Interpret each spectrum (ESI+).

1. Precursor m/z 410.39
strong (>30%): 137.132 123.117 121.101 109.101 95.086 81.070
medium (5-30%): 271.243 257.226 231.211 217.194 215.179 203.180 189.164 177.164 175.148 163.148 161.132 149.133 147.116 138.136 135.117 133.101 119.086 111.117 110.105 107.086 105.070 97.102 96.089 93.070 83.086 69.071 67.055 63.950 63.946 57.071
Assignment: Fragments with one fitting formula: 161.132 C12H17+, 149.133 C11H17+, 137.132 C10H17+, 123.117 C9H15+, 119.086 C9H11+, 111.117 C8H15+, 109.101 C8H13+, 107.086 C8H11+, 105.070 C8H9+, 97.102 C7H13+, 95.086 C7H11+, 93.070 C7H9+, 83.086 C6H11+, 81.070 C6H9+, 69.071 C5H9+, 67.055 C5H7+, 57.071 C4H9+. Eluted at 660 s.

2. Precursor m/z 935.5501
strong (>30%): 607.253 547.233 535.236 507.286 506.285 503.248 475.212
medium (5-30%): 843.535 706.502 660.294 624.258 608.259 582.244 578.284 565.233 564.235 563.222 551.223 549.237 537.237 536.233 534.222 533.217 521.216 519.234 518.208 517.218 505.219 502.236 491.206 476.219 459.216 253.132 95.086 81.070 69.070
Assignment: Fragments with one fitting formula: 95.086 C7H11+, 81.070 C6H9+, 69.070 C5H9+. Eluted at 659 s.

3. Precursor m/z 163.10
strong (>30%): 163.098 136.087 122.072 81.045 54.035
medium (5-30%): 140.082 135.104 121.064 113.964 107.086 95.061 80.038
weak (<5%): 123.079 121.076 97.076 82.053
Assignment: Fragments with one fitting formula: 107.086 C8H11+, 95.061 C5H7N2+, 81.045 C4H5N2+, 54.035 C3H4N+. Eluted at 658 s.

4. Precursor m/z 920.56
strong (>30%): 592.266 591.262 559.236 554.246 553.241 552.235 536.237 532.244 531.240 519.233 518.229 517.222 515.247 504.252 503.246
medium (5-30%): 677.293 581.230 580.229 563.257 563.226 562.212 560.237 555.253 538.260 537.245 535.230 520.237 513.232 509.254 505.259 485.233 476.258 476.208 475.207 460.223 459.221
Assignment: Likely formula C55H74N4O8 ([M+H]+, ion C55H75N4O8+). The selected precursor is its M+1 isotope peak. (p = 0.72). Eluted at 656 s.

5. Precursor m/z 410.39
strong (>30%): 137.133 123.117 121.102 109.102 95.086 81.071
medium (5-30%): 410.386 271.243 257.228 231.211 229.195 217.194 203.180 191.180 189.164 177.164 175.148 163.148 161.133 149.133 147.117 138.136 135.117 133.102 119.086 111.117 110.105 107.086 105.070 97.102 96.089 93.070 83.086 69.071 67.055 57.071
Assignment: Fragments with one fitting formula: 163.148 C12H19+, 161.133 C12H17+, 149.133 C11H17+, 137.133 C10H17+, 123.117 C9H15+, 119.086 C9H11+, 111.117 C8H15+, 109.102 C8H13+, 107.086 C8H11+, 105.070 C8H9+, 97.102 C7H13+, 95.086 C7H11+, 93.070 C7H9+, 83.086 C6H11+, 81.071 C6H9+, 69.071 C5H9+, 67.055 C5H7+, 57.071 C4H9+. Eluted at 656 s.

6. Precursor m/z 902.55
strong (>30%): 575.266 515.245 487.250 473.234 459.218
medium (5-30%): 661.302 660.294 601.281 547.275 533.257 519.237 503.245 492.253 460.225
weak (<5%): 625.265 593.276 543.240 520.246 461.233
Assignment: Best ion formula, uncertain: C55H73N4O7+. The selected precursor is its M+1 isotope peak. (p = 0.54). Eluted at 657 s.

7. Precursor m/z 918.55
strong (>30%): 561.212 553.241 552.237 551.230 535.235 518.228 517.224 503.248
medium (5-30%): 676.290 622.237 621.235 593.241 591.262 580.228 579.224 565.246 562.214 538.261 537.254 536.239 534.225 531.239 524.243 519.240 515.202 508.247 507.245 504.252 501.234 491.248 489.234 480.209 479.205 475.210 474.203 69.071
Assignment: Best ion formula, uncertain: C55H73N4O8+. Class: Tetrapyrroles and derivatives. The selected precursor is its M+1 isotope peak. (p = 0.71). Eluted at 656 s.

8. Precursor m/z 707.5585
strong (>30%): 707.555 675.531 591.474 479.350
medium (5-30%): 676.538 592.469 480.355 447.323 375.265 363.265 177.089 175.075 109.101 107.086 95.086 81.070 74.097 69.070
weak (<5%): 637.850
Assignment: Fragments with one fitting formula: 109.101 C8H13+, 107.086 C8H11+, 95.086 C7H11+, 81.070 C6H9+, 74.097 C4H12N+, 69.070 C5H9+. Eluted at 659 s.

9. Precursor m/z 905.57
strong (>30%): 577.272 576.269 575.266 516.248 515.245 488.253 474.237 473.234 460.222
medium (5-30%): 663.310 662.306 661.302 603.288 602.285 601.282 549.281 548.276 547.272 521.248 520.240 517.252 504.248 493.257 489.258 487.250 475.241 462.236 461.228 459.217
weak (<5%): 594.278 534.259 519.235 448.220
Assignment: Best ion formula, uncertain: C55H75N4O7+. The selected precursor is its M+2 isotope peak. (p = 0.73). Eluted at 657 s.

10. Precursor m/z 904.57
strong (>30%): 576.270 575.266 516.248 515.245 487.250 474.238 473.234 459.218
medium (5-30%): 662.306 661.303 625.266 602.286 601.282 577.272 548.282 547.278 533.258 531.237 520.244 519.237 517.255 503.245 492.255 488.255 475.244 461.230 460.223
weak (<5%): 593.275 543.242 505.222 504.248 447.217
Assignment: Likely formula C55H74N4O7 ([M+H]+, ion C55H75N4O7+). Class: Tetrapyrroles and derivatives. The selected precursor is its M+1 isotope peak. (p = 0.89). Eluted at 658 s.

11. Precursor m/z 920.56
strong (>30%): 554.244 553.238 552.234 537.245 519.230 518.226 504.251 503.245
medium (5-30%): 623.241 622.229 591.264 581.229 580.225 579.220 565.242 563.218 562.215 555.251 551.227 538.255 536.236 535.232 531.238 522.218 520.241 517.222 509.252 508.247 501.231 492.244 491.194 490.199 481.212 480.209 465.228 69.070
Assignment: Fragments with one fitting formula: 69.070 C5H9+. Eluted at 660 s.

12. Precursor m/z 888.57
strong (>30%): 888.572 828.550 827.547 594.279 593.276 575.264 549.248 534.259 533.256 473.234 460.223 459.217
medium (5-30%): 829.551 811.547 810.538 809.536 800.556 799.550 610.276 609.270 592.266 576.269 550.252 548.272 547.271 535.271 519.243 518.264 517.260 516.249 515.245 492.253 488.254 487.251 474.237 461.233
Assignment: Likely formula C55H74N4O6 ([M+H]+, ion C55H75N4O6+). Class: Tetrapyrroles and derivatives. The selected precursor is its M+1 isotope peak. (p = 0.81). Eluted at 659 s.

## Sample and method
Sample origin: Euphorbiaceae
Mass spectrometer: Q-Exactive Plus
Preparation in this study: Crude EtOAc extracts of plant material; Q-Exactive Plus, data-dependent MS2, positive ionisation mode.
Extract: ethyl acetate
Setting: New Caledonia
Method: Q-Exactive Plus, ddMS2, positive mode
Material: plant crude extract
Project: New Caledonian Euphorbiaceae part1
Repository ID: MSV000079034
